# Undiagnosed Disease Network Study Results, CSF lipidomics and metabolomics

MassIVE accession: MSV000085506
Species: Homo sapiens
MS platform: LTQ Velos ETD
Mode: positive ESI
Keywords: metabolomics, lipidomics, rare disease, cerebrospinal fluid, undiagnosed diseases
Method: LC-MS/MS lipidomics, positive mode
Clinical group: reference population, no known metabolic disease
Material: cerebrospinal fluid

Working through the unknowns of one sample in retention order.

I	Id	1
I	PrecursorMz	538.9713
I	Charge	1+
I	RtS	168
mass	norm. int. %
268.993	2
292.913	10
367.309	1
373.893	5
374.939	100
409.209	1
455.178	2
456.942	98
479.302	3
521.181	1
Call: Reads as inorganic or metal-containing ion. This scan alone may not settle the call.

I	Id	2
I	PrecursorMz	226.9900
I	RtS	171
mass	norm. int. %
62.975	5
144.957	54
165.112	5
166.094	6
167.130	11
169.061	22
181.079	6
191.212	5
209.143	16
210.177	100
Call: Reads as inorganic or metal-containing ion. This scan alone may not settle the call.

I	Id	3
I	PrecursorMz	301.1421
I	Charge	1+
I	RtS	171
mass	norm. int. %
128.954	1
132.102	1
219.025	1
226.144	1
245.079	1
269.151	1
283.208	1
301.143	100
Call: Mass differences fit C4H8 to 245.079. Composition C16H22NaO4+; not identified further. This ion alone may not settle the call.
